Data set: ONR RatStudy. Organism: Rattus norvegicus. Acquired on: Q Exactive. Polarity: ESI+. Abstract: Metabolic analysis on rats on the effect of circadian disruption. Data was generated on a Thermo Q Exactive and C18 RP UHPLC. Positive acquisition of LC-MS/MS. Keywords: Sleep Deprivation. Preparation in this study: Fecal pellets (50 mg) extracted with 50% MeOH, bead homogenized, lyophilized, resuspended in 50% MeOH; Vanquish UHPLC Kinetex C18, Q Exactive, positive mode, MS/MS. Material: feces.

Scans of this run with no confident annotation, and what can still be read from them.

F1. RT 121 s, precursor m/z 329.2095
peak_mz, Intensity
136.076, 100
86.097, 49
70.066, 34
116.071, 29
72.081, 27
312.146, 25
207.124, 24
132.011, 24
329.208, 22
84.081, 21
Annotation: Low-mass fragments fit 116.071 C5H10NO2+, 86.097 C5H12N+, 84.081 C5H10N+, 72.081 C4H10N+, 70.066 C4H8N+. Formula: undetermined. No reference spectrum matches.

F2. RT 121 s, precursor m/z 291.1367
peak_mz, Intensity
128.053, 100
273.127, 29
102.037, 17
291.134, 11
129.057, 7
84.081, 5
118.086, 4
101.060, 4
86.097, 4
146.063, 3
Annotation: Neutral losses: H2O to 273.127. Tentative formulas, best first: C12H23N2O4S+, score 0.85. If right, neutral C12H22N2O4S, [M+H]+. Under C12H23N2O4S+: peaks explained: 273.127 C12H21N2O3S+, 128.053 C6H10NS+, 118.086 C5H12NO2+, 102.037 C4H8NS+, 101.060 C5H9O2+, 84.081 C5H10N+. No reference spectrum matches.

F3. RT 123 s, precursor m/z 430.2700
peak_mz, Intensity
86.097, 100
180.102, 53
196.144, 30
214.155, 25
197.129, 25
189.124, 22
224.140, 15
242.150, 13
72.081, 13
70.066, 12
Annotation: Low-mass fragments fit 86.097 C5H12N+, 72.081 C4H10N+, 70.066 C4H8N+. Tentative formulas, best first: C24H36N3O4+, score 0.48. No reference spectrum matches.

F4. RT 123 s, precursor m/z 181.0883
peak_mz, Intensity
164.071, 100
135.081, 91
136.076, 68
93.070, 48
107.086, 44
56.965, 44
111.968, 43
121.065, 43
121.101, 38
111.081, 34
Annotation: Formula: undetermined. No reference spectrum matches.

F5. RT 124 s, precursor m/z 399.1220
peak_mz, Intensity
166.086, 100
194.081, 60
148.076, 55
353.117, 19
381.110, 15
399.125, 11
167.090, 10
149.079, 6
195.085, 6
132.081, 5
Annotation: Neutral losses: CH2O2 to 353.117. Tentative formulas, best first: C17H23N2O7S+, score 0.73. If right, neutral C17H22N2O7S, [M+H]+. Under C17H23N2O7S+: peaks explained: 381.110 C17H21N2O6S+, 353.117 C16H21N2O5S+, 194.081 C10H12NO3+, 166.086 C9H12NO2+, 148.076 C9H10NO+, 132.081 C9H10N+. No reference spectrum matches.

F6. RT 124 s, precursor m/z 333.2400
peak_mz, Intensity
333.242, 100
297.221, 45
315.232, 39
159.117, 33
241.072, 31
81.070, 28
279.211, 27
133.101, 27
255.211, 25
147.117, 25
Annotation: Low-mass fragments fit 81.070 C6H9+. Formula: undetermined. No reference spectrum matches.

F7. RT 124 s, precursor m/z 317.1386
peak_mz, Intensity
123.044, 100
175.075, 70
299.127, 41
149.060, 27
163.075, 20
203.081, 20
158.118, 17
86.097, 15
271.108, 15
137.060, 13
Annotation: Neutral losses: H2O to 299.127. Low-mass fragments fit 158.118 C8H16NO2+, 86.097 C5H12N+. Tentative formulas, best first: C12H22N4O4P+, score 0.11. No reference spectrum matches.

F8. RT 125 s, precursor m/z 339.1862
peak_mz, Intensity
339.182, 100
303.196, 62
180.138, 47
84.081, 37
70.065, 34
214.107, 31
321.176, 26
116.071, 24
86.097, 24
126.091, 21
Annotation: Neutral losses: H2O to 321.176. Low-mass fragments fit 116.071 C5H10NO2+, 86.097 C5H12N+, 84.081 C5H10N+, 70.065 C4H8N+. Formula: undetermined. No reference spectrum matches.

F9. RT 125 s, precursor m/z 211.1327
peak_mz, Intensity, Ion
194.117, 100, 
133.101, 78, 
151.112, 39, C10H15O+
147.117, 33, C11H15+
193.122, 31, C12H17O2+
164.071, 30, 
211.133, 25, precursor
166.123, 25, 
81.070, 23, C6H9+
105.070, 22, C8H9+
Annotation: Ion C12H19O3+, likely [M+H]+ of C12H18O3; structure open. Estimated probability 0.78.
Possible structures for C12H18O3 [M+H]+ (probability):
Jasmonic acid, CCC=CCC1C(=O)CCC1CC(=O)O (0.34)
Botryosphaerinone, CCC=CCC1CC(=O)CC1CC(=O)O (0.05)
something else (0.61)

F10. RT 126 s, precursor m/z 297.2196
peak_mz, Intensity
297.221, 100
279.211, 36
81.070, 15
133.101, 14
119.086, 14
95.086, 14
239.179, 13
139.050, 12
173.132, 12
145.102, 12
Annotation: Neutral losses: H2O to 279.211. Low-mass fragments fit 173.132 C13H17+, 145.102 C11H13+, 119.086 C9H11+, 95.086 C7H11+, 81.070 C6H9+. Formula: undetermined. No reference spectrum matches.

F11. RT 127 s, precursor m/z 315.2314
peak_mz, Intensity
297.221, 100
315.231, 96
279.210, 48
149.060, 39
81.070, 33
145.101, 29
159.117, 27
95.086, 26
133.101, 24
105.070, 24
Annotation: Neutral losses: H2O to 297.221, 2 H2O to 279.210. Low-mass fragments fit 159.117 C12H15+, 145.101 C11H13+, 105.070 C8H9+, 95.086 C7H11+, 81.070 C6H9+. Formula: undetermined. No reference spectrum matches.

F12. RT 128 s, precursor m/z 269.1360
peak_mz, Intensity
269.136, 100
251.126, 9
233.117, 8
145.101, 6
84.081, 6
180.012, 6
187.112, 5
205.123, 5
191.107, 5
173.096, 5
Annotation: Neutral losses: H2O to 251.126. Low-mass fragments fit 145.101 C11H13+, 84.081 C5H10N+. Formula: undetermined. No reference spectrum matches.

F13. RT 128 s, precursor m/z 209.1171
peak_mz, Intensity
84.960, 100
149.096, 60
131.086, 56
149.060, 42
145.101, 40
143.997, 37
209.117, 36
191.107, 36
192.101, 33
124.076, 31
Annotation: Neutral losses: H2O to 191.107, C2H4O2 to 149.096, CH2O2 + H2O to 145.101. Low-mass fragments fit 145.101 C11H13+, 131.086 C10H11+. Formula: undetermined. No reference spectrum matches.

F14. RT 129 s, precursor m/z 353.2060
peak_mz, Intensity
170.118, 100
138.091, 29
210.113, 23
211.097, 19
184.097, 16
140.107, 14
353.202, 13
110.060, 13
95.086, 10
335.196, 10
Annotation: Tentative formulas, best first: C18H29N2O5+, score 0.83. If right, neutral C18H28N2O5, [M+H]+. Under C18H29N2O5+: peaks explained: 335.196 C18H27N2O4+, 211.097 C11H15O4+, 210.113 C11H16NO3+, 184.097 C9H14NO3+, 170.118 C9H16NO2+, 140.107 C8H14NO+, 138.091 C8H12NO+, 110.060 C6H8NO+, 95.086 C7H11+. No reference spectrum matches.

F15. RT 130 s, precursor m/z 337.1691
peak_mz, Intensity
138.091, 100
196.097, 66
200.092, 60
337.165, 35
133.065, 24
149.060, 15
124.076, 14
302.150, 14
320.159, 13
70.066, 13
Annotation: Low-mass fragments fit 70.066 C4H8N+. Formula: undetermined. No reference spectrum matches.

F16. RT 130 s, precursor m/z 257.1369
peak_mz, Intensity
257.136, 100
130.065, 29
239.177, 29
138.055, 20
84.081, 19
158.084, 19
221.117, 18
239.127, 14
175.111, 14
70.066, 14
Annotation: Neutral losses: H2O to 239.127, 2 H2O to 221.117. Low-mass fragments fit 130.065 C9H8N+, 84.081 C5H10N+, 70.066 C4H8N+. Formula: undetermined. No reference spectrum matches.

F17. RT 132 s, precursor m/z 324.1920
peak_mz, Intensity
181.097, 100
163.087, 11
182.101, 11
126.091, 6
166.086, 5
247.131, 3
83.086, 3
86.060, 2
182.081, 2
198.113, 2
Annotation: Tentative formulas, best first: C16H26N3O4+, score 0.28. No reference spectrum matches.

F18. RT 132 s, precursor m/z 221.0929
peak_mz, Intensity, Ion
221.093, 100, precursor
161.071, 39, C9H9N2O+
58.066, 7, C3H8N+
119.049, 7, C8H7O+
178.123, 7, 
175.087, 6, C10H11N2O+
162.075, 4, 
163.039, 4, C9H7O3+
203.083, 3, C11H11N2O2+
175.149, 3, 
Annotation: Ion C11H13N2O3+, likely [M+H]+ of C11H12N2O3; structure open. Estimated probability 0.82.

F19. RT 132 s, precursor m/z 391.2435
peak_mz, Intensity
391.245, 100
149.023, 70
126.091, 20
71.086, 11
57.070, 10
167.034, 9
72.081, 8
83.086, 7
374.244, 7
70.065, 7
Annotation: Low-mass fragments fit 83.086 C6H11+, 72.081 C4H10N+, 71.086 C5H11+, 70.065 C4H8N+, 57.070 C4H9+. Formula: undetermined. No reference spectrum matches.

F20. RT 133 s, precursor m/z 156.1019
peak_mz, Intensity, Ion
113.964, 100, 
156.102, 99, precursor
95.086, 71, C7H11+
72.937, 46, 
131.974, 35, 
69.070, 35, C5H9+
67.055, 24, C5H7+
111.081, 24, C7H11O+
109.101, 21, 
93.070, 21, C7H9+
Annotation: Composition C8H14NO2+; not identified further. Estimated probability 0.92.

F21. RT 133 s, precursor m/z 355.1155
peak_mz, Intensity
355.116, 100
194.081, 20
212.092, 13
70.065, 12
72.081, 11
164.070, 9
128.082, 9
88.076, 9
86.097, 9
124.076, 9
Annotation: Low-mass fragments fit 88.076 C4H10NO+, 86.097 C5H12N+, 72.081 C4H10N+, 70.065 C4H8N+. Formula: undetermined. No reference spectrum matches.

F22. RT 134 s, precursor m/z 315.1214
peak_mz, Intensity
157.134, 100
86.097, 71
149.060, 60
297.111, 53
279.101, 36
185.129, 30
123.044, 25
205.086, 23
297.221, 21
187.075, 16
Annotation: Neutral losses: H2O to 297.111, 2 H2O to 279.101. Low-mass fragments fit 86.097 C5H12N+. Tentative formulas, best first: C13H20ClN4O3+, score 0.10. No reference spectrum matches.

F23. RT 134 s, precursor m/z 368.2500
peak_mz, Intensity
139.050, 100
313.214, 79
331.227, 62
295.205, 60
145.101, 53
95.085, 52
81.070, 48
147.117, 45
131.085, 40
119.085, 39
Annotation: Low-mass fragments fit 147.117 C11H15+, 145.101 C11H13+, 139.050 C6H7N2O2+, 131.085 C10H11+, 119.085 C9H11+, 95.085 C7H11+, 81.070 C6H9+. Formula: undetermined. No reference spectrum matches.

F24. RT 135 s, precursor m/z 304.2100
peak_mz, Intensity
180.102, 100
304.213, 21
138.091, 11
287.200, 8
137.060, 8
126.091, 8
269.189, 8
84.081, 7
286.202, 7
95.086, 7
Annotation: Tentative composition C15H30NO5+. A better scan would help confirm this. Some main peaks are unassigned, so the spectrum may be mixed.

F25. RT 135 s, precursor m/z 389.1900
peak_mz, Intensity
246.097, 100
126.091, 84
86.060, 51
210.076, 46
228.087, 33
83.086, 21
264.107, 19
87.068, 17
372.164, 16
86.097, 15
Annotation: Neutral losses: NH3 to 372.164. Low-mass fragments fit 86.097 C5H12N+, 86.060 C4H8NO+, 83.086 C6H11+. Formula: undetermined. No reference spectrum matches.

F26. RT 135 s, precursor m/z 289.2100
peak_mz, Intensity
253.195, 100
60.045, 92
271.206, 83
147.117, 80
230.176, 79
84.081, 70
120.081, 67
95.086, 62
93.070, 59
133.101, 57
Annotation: Low-mass fragments fit 84.081 C5H10N+, 60.045 C2H6NO+. Formula: undetermined. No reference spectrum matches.

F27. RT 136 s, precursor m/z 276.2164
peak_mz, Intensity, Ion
276.217, 100, precursor
258.206, 45, C14H28NO3+
257.117, 23, 
81.070, 18, C6H9+
231.054, 14, 
174.113, 12, C8H16NO3+
101.060, 11, C5H9O2+
202.099, 10, 
141.128, 9, C9H17O+
259.209, 9, 
Annotation: Tentative composition C14H30NO4+. Estimated probability 0.79.

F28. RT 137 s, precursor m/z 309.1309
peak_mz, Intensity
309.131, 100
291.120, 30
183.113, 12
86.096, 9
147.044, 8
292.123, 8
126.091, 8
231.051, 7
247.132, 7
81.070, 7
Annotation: Neutral losses: H2O to 291.120. Low-mass fragments fit 86.096 C5H12N+, 81.070 C6H9+. Tentative formulas, best first: C11H21N2O8+, score 0.09. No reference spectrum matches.

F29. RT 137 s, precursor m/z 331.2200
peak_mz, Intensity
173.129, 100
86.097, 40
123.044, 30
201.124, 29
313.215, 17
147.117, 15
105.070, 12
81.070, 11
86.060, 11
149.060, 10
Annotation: Low-mass fragments fit 147.117 C11H15+, 105.070 C8H9+, 86.097 C5H12N+, 86.060 C4H8NO+, 81.070 C6H9+. Formula: undetermined. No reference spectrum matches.

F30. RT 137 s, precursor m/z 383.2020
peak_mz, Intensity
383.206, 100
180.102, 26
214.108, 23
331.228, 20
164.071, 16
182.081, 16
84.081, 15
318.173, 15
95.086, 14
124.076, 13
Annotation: Low-mass fragments fit 95.086 C7H11+, 84.081 C5H10N+. Formula: undetermined. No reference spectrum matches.

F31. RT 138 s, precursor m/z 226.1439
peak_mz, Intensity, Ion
194.118, 100, C11H16NO2+
126.091, 36, C7H12NO+
166.123, 18, C10H16NO+
83.086, 16, C6H11+
138.128, 15, C9H16N+
195.121, 13, 
124.112, 11, C8H14N+
55.055, 11, 
152.107, 11, C9H14NO+
97.101, 8, C7H13+
Annotation: Ion C12H20NO3+, likely [M+H]+ of C12H19NO3; structure open. Estimated probability 0.87.

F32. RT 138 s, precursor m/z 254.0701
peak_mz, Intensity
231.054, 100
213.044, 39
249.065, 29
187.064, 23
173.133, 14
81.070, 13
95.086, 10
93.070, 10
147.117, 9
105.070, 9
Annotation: Low-mass fragments fit 105.070 C8H9+, 95.086 C7H11+, 93.070 C7H9+, 81.070 C6H9+. Formula: undetermined. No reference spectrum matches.

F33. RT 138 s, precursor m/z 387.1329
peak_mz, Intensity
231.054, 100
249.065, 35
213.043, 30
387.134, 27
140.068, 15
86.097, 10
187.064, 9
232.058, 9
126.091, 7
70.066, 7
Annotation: Low-mass fragments fit 86.097 C5H12N+, 70.066 C4H8N+. Formula: undetermined. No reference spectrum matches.

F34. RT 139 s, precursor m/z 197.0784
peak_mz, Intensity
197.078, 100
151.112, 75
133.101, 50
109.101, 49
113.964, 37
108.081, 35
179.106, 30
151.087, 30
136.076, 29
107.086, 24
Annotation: Ion C8H14NaO4+, likely [M+Na]+ of C8H14O4; structure open.
